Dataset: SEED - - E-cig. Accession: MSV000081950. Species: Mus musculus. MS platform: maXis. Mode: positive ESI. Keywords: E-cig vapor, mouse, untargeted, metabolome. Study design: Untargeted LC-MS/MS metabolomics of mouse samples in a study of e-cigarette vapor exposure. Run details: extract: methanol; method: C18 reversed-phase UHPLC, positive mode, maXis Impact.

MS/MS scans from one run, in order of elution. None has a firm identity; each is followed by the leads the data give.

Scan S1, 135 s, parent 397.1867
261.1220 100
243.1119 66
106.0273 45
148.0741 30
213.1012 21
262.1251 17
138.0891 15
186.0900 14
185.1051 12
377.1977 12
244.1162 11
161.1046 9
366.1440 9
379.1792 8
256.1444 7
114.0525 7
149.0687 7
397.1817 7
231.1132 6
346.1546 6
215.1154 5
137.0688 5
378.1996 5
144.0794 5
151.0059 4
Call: No annotation.

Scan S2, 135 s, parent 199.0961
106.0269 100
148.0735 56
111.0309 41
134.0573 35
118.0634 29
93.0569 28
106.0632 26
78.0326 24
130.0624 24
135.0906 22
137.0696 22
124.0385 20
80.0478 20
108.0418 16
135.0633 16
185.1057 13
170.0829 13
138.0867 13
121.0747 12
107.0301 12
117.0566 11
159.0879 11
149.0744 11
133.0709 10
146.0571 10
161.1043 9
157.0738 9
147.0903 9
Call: Fragments with one fitting formula: 157.0738 C10H9N2+, 148.0735 C9H10NO+, 135.0906 C8H11N2+, 121.0747 C7H9N2+, 118.0634 C8H8N+, 78.0326 C5H4N+.

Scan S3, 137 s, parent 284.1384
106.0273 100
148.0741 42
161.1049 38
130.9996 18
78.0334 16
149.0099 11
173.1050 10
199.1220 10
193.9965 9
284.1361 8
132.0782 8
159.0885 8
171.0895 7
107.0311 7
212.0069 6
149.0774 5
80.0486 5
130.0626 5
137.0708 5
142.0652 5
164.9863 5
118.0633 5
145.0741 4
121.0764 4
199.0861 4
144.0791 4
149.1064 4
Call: Fragments with one fitting formula: 173.1050 C11H13N2+, 80.0486 C5H6N+, 78.0334 C5H4N+.

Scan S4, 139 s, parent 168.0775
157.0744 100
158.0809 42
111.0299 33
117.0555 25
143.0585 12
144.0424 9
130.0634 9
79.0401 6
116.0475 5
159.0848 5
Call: No confident match or formula.

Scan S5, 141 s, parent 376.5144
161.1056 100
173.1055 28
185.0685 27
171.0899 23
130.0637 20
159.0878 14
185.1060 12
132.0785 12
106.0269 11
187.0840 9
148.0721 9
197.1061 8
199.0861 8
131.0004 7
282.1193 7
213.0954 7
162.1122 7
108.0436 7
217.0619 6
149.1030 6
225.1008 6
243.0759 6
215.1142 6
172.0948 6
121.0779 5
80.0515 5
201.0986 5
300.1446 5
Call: Fragments with one fitting formula: 173.1055 C11H13N2+, 161.1056 C10H13N2+, 108.0436 C6H6NO+.

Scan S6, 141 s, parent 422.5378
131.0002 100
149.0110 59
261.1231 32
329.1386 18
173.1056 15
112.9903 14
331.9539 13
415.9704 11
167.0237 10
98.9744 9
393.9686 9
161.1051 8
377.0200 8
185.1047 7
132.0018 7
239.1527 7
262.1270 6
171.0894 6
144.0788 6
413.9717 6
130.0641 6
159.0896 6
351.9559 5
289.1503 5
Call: Fragments with one fitting formula: 173.1056 C11H13N2+, 161.1051 C10H13N2+, 144.0788 C10H10N+.

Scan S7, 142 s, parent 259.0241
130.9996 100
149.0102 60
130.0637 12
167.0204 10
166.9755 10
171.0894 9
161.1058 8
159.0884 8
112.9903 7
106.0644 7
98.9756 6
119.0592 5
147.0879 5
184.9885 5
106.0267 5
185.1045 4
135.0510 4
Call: Reads as metal adduct ion.

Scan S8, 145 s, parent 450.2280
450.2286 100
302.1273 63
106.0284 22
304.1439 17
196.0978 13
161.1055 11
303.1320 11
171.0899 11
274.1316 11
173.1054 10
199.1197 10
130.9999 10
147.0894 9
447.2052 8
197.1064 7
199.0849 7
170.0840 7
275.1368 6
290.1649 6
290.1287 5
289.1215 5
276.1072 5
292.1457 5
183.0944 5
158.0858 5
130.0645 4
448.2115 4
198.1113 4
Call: Fragments with one fitting formula: 173.1054 C11H13N2+, 161.1055 C10H13N2+, 147.0894 C9H11N2+.

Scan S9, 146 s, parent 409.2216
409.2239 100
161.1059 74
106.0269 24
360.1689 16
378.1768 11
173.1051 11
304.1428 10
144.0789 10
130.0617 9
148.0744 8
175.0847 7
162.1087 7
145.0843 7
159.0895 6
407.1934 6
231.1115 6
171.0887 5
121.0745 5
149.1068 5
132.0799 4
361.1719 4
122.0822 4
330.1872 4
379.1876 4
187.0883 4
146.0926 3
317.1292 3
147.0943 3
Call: Fragments with one fitting formula: 173.1051 C11H13N2+, 161.1059 C10H13N2+, 145.0843 C7H13O3+, 144.0789 C10H10N+, 121.0745 C7H9N2+.

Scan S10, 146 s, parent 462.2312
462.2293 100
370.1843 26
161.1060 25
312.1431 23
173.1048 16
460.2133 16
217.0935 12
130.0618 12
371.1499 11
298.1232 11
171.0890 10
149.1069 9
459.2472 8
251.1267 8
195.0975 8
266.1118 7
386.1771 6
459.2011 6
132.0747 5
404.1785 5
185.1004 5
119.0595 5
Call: Fragments with one fitting formula: 173.1048 C11H13N2+, 161.1060 C10H13N2+, 119.0595 C7H7N2+.

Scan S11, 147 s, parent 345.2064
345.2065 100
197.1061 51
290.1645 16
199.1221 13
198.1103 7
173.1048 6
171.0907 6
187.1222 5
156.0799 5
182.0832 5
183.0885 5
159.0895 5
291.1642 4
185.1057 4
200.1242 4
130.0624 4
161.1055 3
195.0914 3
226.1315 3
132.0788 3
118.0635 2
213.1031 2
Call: Reads as calcium adduct ion (CaC18H31N3O+).

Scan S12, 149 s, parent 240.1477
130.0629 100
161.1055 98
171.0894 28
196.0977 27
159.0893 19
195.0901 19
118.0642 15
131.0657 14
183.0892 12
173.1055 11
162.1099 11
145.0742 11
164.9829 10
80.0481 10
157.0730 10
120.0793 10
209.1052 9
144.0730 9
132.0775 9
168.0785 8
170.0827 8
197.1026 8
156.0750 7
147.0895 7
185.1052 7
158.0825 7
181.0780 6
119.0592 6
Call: Likely formula C15H17N3 ([M+H]+, ion C15H18N3+).
Annotated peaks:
  209.1052 C14H13N2+
  196.0977 C13H12N2+•
  195.0901 C13H11N2+
  185.1052 C12H13N2+
  183.0892 C12H11N2+
  173.1055 C11H13N2+
  168.0785 C12H10N+
  161.1055 C10H13N2+
  147.0895 C9H11N2+
  145.0742 C9H9N2+
  120.0793 C8H10N+
  119.0592 C7H7N2+
  118.0642 C8H8N+
  80.0481 C5H6N+

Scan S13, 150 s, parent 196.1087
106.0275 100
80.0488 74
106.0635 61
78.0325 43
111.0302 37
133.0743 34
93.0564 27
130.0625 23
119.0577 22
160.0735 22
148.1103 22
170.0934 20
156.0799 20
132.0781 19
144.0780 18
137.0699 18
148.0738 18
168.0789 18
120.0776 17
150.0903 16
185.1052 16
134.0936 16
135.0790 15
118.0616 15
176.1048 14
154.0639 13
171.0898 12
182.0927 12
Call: Losses from the precursor: C6H6 to 118.0616. Fragments with one fitting formula: 148.1103 C10H14N+, 137.0699 C7H9N2O+, 135.0790 C9H11O+, 106.0635 C7H8N+, 80.0488 C5H6N+, 78.0325 C5H4N+.

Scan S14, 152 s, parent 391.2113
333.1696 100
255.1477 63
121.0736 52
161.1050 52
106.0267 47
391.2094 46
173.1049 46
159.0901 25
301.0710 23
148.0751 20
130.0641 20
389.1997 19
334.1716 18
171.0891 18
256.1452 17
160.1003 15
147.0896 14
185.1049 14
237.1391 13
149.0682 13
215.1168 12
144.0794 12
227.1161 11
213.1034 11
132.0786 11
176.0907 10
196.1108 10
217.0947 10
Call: Fragments with one fitting formula: 173.1049 C11H13N2+, 161.1050 C10H13N2+, 147.0896 C9H11N2+, 144.0794 C10H10N+.

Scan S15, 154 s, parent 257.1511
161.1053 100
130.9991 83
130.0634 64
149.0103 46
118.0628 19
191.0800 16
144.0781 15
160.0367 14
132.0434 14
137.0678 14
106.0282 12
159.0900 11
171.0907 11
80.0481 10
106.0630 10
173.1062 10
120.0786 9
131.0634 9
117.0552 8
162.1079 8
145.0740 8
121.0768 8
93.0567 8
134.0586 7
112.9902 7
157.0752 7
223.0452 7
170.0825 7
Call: Fragments with one fitting formula: 80.0481 C5H6N+.
